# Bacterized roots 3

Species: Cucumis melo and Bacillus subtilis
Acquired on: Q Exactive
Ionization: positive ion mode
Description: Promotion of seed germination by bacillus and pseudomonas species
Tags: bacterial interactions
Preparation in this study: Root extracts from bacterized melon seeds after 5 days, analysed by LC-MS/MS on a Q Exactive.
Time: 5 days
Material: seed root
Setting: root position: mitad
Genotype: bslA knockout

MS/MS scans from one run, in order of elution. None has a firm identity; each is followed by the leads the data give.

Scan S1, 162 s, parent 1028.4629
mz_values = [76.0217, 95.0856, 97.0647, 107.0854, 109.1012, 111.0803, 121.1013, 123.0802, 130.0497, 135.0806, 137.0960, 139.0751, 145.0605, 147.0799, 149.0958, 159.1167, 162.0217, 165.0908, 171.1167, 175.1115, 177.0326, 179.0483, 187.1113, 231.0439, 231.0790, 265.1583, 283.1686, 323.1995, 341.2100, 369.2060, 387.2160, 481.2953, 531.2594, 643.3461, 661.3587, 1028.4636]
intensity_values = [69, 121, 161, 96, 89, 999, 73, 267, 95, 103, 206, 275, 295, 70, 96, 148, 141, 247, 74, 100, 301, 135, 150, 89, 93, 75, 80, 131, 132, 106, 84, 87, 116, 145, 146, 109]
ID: By mass alone: 145.0605 C5H9N2O3+, 137.0960 C9H13O+, 123.0802 C8H11O+, 111.0803 C7H11O+, 97.0647 C6H9O+.

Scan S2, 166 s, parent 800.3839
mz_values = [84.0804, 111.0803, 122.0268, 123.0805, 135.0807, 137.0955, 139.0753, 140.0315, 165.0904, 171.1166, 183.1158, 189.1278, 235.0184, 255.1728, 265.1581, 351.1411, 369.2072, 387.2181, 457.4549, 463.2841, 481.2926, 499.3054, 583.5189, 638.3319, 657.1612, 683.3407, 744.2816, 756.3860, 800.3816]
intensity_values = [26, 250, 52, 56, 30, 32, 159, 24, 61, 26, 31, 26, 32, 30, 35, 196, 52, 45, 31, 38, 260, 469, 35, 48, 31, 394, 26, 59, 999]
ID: Best ion formula, uncertain: C40H59NNaO14+. Another ion of the same compound would help confirm this.

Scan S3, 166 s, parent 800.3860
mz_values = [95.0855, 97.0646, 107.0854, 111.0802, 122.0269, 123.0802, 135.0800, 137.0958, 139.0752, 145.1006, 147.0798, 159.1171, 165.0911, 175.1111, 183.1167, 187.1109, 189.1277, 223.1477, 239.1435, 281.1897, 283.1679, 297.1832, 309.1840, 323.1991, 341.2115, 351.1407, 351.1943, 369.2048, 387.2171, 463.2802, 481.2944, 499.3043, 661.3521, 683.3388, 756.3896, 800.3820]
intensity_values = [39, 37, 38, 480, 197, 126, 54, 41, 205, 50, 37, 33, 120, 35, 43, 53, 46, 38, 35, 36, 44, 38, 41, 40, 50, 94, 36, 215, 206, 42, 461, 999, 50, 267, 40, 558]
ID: By mass alone: 165.0911 C10H13O2+, 145.1006 C11H13+, 135.0800 C9H11O+, 123.0802 C8H11O+, 111.0802 C7H11O+.

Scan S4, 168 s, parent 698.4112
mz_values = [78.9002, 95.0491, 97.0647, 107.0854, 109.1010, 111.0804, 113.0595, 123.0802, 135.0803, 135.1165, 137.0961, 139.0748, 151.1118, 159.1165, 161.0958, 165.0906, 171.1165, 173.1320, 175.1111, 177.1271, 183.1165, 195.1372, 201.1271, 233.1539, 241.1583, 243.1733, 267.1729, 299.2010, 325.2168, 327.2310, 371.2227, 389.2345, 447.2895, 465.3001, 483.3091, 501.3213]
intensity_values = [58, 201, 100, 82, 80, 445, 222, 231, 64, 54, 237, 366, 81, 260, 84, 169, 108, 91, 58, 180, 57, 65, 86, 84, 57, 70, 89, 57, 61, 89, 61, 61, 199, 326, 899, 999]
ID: Tentatively CC(C)(O)C=CC(=O)C(C)(O)C1C(O)CC2(C)C3CC=C4C(CC(OC5OC(CO)C(O)C(O)C5O)C(O)C4(C)C)C3(C)C(=O)CC12C or a related isomer (C36H56O12, [M+NH4]+).

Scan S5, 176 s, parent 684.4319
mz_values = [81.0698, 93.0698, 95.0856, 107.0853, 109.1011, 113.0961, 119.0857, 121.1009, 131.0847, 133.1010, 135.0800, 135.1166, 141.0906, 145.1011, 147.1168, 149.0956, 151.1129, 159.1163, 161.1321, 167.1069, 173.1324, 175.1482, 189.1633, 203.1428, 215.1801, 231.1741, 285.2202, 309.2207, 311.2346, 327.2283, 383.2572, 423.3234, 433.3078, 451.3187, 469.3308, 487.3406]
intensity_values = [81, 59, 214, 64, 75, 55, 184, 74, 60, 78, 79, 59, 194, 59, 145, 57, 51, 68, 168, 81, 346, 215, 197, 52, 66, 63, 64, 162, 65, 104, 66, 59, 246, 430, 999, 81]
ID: C36H62NO11+; most likely C36H58O11 as [M+NH4]+. No structure assigned.

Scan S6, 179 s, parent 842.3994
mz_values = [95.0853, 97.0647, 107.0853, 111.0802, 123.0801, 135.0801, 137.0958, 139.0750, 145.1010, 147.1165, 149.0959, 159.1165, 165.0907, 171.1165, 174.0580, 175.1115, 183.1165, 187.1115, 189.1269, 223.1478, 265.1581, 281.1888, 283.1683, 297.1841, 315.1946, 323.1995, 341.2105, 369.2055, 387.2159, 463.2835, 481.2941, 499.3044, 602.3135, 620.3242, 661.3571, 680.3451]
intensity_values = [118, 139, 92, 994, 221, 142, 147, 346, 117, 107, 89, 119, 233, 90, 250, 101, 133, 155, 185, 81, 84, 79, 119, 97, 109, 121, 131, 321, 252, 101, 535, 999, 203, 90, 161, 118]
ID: Best ion formula, uncertain: C41H64NO15S+.

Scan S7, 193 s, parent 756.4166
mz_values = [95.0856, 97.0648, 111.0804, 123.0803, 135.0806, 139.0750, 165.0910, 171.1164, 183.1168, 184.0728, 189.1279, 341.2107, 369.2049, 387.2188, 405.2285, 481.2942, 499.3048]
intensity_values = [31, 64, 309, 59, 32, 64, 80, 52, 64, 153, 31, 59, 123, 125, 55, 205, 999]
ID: C38H62NO14+; most likely C38H58O14 as [M+NH4]+. No structure assigned. Class: Steroids and steroid derivatives.
Possible structures for C38H58O14 [M+NH4]+ (probability): CC(=O)OC(C)(C)C=CC(=O)C(C)(O)C1C(O)CC2(C)C3C(O)C=C4C(CC(OC5OC(CO)C(O)C(O)C5O)C(O)C4(C)C)C3(C)C(=O)CC12C (in silico) 10%; other 90%

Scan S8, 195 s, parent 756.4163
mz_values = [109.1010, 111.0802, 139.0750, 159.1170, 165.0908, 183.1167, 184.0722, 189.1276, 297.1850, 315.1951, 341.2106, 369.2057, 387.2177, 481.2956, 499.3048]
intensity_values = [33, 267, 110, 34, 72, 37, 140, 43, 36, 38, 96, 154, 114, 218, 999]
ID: C38H62NO14+; most likely C38H58O14 as [M+NH4]+. No structure assigned.
Possible structures for C38H58O14 [M+NH4]+ (probability): CC(=O)OC(C)(C)C=CC(=O)C(C)(O)C1C(O)CC2(C)C3C(O)C=C4C(CC(OC5OC(CO)C(O)C(O)C5O)C(O)C4(C)C)C3(C)C(=O)CC12C (in silico) 10%; other 90%
